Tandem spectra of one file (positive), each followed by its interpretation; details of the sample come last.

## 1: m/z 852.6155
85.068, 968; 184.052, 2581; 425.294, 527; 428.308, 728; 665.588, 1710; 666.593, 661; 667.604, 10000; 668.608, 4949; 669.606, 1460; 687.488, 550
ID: Ion formula probably C48H87NO9P+. (p = 0.52). tR 9.4 min.
Annotated peaks: 665.588 C45H77O3+; 667.604 C45H79O3+

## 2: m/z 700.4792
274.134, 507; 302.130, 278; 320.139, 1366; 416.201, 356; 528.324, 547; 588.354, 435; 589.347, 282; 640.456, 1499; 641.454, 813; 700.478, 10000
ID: Ion formula probably C41H66NO8+. A better scan would help confirm this. tR 9.5 min.

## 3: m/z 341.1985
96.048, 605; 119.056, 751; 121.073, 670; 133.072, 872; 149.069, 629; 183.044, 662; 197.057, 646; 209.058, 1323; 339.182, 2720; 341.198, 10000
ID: Formula candidates: C19H25N4O2+, score 0.28. tR 9.8 min.

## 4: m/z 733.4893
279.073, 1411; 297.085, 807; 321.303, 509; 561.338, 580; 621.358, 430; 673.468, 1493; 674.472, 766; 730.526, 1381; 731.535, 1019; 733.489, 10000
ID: Losses from the precursor: C2H4O2 to 673.468. tR 9.9 min.

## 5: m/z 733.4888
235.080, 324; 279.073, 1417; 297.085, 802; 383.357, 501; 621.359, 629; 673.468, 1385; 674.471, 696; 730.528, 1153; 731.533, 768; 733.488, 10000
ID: Losses from the precursor: C2H4O2 to 673.468. tR 9.9 min.

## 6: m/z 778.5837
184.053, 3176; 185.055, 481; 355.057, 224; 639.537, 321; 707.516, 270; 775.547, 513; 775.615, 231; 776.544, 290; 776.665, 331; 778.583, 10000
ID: Ion formula probably C43H81NNaO9+. This ion alone may not settle the call. (p = 0.72). tR 9.9 min.
Annotated peaks: 184.053 C12H8O2+•; 778.583 C43H81NNaO9+ (precursor)

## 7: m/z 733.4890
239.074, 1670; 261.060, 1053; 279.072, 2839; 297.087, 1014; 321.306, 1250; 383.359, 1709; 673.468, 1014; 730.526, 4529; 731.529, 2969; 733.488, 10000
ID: Losses from the precursor: C2H4O2 to 673.468. tR 10.0 min.

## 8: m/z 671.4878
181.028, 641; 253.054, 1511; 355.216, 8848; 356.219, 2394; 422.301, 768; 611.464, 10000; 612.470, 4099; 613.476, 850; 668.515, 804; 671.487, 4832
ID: Tentatively Uvaricin, CCCCCCCCCCC(OC(C)=O)C1CCC(C2CCC(C(O)CCCCCCCCCCCCC3=CC(C)OC3=O)O2)O1 or a related isomer (C39H68O7, [M+Na]+). tR 10.0 min.

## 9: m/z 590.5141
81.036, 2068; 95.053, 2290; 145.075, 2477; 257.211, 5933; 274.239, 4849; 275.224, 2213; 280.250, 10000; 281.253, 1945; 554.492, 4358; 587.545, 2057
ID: Losses from the precursor: 2 H2O to 554.492. tR 10.0 min.

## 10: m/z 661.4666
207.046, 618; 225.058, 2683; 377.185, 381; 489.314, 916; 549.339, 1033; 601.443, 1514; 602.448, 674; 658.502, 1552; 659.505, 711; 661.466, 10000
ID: Ion formula probably C37H66NaO8+. tR 10.2 min.

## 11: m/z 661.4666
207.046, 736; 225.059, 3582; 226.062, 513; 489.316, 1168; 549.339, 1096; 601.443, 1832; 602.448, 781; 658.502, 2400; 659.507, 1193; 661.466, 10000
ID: Ion formula probably C37H66NaO8+. tR 10.2 min.

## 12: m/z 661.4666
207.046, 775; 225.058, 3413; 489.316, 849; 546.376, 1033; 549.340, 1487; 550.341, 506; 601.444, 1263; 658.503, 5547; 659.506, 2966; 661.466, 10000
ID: Ion formula probably C37H66NaO8+. A better scan would help confirm this. Much of the strong signal is not assigned to this ion. tR 10.3 min.

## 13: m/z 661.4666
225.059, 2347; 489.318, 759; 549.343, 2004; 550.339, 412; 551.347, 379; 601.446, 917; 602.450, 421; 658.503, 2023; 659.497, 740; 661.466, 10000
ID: Ion formula probably C37H66NaO8+. tR 10.3 min.

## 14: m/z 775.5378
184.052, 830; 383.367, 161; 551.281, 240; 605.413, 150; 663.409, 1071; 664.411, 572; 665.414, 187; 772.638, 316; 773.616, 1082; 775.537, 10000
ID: No annotation. tR 10.5 min.

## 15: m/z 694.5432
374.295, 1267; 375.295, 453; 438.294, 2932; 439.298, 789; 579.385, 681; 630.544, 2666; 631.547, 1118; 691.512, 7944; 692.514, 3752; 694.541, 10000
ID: Reads as inorganic or metal-containing ion. A better scan would help confirm this. (p = 0.78). tR 10.6 min.

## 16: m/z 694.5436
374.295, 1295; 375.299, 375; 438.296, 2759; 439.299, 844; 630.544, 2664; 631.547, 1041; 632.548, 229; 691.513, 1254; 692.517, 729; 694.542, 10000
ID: Reads as inorganic or metal-containing ion. A better scan would help confirm this. (p = 0.78). tR 10.7 min.

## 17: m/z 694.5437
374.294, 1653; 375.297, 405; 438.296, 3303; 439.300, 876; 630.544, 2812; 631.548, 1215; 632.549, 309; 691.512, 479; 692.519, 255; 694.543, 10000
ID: Reads as inorganic or metal-containing ion. A better scan would help confirm this. (p = 0.78). tR 10.7 min.

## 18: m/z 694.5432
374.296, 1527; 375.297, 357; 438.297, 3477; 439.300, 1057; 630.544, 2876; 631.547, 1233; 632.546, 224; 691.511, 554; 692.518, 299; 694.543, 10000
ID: Reads as inorganic or metal-containing ion. A better scan would help confirm this. (p = 0.76). tR 10.7 min.

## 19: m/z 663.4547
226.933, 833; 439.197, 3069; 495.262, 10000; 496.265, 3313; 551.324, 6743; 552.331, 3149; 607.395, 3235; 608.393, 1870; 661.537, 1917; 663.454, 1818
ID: Ion formula C42H64O4P+; adduct and structure open. A better scan would help confirm this. tR 11.1 min.

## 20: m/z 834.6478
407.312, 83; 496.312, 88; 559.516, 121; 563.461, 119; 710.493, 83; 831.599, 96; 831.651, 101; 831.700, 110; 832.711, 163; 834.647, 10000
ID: Ion formula probably C47H89NNaO9+. This ion alone may not settle the call. tR 11.2 min.

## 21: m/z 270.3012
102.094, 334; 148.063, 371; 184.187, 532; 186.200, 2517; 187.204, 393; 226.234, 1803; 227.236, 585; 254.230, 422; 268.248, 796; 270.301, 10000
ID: Unknown. tR 11.9 min.

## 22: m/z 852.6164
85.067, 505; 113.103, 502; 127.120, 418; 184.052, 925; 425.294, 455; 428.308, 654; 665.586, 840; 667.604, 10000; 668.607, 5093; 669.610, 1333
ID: Ion formula probably C48H87NO9P+. (p = 0.52). tR 12.2 min.
Annotated peaks: 667.604 C45H79O3+

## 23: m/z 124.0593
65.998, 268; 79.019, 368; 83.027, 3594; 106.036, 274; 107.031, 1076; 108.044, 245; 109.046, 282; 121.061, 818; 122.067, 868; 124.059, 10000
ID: Ion formula probably C2H7N5Na+. This spectrum alone may not be enough to confirm it. tR 12.2 min.

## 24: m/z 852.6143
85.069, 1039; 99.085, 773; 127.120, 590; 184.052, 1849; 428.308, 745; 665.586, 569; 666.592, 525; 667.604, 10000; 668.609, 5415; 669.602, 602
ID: Ion formula probably C48H87NO9P+. (p = 0.52). tR 12.3 min.
Annotated peaks: 667.604 C45H79O3+; 668.609 C41H83NO3P+; 669.602 C41H81O6+

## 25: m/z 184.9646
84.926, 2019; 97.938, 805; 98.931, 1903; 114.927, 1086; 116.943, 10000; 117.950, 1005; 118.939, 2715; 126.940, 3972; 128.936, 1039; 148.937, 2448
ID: Reads as inorganic or metal-containing ion. (p = 0.80). tR 12.3 min.

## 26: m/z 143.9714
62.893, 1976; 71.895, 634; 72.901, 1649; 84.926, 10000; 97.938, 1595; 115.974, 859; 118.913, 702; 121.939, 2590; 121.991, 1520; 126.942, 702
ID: Reads as inorganic or metal-containing ion. (p = 0.80). tR 12.4 min.

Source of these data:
Sample origin: Sarcophyton glaucum
Acquired on: maXis
Preparation in this study: Dried coral extracted with dichloromethane-methanol (1:1); reverse phase C18 LC, ESI positive, maXis QTOF; technical replicates and duplicate injections; internal standard added.
Latitude and longitude as deposited: 7.54 N, 134.47 E
Strain: S. glaucum clade F
Setting: West Channel
Material: soft coral crude extract
Extract: dichloromethane-methanol (1:1)
Method: C18 reverse phase, ESI positive, maXis
Title: Sarcophyton coral samples from Palau
Tags: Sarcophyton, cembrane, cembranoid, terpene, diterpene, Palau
